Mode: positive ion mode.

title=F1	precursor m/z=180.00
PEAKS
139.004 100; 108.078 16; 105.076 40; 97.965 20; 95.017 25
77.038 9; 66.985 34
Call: Likely calcium adduct ion: CaC6H8N2S+. Estimated probability 0.56. It comes off at 13.3 min.

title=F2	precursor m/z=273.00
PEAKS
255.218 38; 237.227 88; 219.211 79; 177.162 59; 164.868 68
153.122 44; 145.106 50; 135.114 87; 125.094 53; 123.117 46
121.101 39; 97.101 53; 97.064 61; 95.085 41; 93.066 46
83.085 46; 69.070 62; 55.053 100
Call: Reads as inorganic or metal-containing ion. This scan alone may not settle the call. Estimated probability 0.78. It comes off at 13.6 min.

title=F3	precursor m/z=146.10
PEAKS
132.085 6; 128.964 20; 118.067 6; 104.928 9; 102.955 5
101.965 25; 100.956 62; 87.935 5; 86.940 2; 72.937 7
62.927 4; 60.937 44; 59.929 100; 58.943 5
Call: Reads as inorganic or metal-containing ion. Estimated probability 0.80. It comes off at 13.4 min.

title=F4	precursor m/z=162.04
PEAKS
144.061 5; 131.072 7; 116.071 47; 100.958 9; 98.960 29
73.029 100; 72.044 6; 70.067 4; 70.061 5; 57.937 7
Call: Low-mass fragments fit 73.029 C3H5O2+, 72.044 C3H6NO+. It comes off at 13.3 min.

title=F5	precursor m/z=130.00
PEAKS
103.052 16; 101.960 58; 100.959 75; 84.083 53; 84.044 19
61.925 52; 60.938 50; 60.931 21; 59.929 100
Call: Reads as inorganic or metal-containing ion. Estimated probability 0.80. It comes off at 13.2 min.

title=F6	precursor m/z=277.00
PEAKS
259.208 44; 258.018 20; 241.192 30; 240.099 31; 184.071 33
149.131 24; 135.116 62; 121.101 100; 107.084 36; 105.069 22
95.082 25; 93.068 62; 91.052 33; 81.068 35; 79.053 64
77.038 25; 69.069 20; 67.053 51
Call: Unknown. It comes off at 13.7 min.

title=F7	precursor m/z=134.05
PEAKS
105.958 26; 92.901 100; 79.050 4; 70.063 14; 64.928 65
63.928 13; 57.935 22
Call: Reads as inorganic or metal-containing ion. Estimated probability 0.80. It comes off at 13.6 min.

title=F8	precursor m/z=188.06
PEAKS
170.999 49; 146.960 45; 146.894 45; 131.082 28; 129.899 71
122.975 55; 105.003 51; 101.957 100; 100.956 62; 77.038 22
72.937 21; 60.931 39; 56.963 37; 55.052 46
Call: Reads as inorganic or metal-containing ion. This scan alone may not settle the call. Estimated probability 0.78. It comes off at 13.6 min.

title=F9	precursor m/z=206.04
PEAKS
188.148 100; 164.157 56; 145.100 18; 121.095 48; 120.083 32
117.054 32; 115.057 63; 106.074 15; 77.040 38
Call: Reads as inorganic or metal-containing ion. This scan alone may not settle the call. Estimated probability 0.78. It comes off at 13.3 min.

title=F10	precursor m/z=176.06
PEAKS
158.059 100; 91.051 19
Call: Reads as inorganic or metal-containing ion. This scan alone may not settle the call. Estimated probability 0.78. It comes off at 13.8 min.

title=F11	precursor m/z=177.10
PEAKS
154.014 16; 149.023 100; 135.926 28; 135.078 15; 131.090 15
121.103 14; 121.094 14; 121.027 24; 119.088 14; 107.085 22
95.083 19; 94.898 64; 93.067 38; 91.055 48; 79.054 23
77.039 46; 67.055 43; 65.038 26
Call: Low-mass fragments fit 79.054 C6H7+, 65.038 C5H5+. It comes off at 13.3 min.

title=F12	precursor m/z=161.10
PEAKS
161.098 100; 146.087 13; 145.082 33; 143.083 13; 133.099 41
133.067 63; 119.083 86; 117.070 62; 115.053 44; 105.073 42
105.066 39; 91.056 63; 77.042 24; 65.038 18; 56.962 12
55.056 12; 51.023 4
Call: Unknown. It comes off at 13.7 min.

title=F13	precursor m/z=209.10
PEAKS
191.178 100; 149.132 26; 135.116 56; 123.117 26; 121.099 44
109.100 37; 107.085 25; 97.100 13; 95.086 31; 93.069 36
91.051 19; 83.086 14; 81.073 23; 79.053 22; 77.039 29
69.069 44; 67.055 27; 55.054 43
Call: Reads as inorganic or metal-containing ion. This scan alone may not settle the call. Estimated probability 0.78. It comes off at 13.5 min.

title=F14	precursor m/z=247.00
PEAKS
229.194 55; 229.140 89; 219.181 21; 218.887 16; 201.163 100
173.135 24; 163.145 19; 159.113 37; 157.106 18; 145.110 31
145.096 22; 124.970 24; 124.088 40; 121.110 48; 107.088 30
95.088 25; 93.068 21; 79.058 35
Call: Reads as inorganic or metal-containing ion. This scan alone may not settle the call. Estimated probability 0.78. It comes off at 13.3 min.

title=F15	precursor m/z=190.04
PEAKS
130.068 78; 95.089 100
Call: Reads as inorganic or metal-containing ion. This scan alone may not settle the call. Estimated probability 0.78. It comes off at 13.1 min.

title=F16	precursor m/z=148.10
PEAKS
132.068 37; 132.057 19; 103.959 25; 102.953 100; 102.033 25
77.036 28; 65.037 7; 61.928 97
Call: Reads as inorganic or metal-containing ion. This scan alone may not settle the call. Estimated probability 0.78. It comes off at 13.4 min.

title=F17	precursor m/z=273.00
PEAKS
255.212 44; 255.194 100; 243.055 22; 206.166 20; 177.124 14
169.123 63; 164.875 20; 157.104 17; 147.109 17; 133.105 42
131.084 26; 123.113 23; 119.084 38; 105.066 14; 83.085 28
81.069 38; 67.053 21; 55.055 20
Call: Reads as inorganic or metal-containing ion. This scan alone may not settle the call. Estimated probability 0.78. It comes off at 13.3 min.

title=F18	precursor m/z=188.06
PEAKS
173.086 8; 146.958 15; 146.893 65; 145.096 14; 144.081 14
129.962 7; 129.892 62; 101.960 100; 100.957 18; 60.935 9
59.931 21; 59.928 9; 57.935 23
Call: Reads as inorganic or metal-containing ion. Estimated probability 0.80. It comes off at 13.2 min.

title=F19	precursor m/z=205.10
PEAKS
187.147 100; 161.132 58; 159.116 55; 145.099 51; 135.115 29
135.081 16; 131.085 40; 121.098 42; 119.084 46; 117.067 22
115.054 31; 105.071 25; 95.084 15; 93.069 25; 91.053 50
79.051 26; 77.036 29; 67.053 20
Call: Low-mass fragments fit 121.098 C4H13N2O2+. It comes off at 13.3 min.

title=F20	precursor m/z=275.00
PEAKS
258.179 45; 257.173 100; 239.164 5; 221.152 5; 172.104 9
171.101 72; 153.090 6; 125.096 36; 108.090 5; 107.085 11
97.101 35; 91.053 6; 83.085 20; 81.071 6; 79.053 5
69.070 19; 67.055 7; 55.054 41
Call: Low-mass fragments fit 69.070 C5H9+, 67.055 C5H7+, 55.054 C4H7+. It comes off at 13.3 min.

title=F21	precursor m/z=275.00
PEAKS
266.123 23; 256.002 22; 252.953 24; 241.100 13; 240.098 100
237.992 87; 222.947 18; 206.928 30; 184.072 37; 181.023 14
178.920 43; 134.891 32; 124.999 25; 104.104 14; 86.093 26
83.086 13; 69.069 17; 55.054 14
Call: Low-mass fragments fit 55.054 C4H7+. It comes off at 13.6 min.

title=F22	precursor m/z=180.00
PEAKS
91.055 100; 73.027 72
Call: Reads as inorganic or metal-containing ion. This scan alone may not settle the call. Estimated probability 0.78. It comes off at 13.7 min.

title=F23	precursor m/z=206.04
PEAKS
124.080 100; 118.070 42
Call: Reads as inorganic or metal-containing ion. This scan alone may not settle the call. Estimated probability 0.78. It comes off at 13.4 min.

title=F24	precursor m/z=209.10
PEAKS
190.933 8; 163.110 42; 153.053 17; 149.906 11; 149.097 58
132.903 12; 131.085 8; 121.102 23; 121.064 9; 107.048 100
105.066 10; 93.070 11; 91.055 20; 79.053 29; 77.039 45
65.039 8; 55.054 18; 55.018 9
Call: Reads as inorganic or metal-containing ion. This scan alone may not settle the call. Estimated probability 0.78. It comes off at 13.1 min.

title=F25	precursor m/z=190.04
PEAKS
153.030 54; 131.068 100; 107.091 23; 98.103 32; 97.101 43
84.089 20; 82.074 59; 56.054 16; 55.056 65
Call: Reads as inorganic or metal-containing ion. This scan alone may not settle the call. Estimated probability 0.78. It comes off at 13.3 min.

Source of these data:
Source: Mus musculus
Instrument: ABI Sciex 5600 TripleTOF
Study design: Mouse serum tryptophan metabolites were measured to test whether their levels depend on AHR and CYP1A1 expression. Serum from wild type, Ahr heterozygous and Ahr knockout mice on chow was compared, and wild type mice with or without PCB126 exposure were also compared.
Genotype: wild type
Treatment: none (chow diet)
Material: serum
Sample: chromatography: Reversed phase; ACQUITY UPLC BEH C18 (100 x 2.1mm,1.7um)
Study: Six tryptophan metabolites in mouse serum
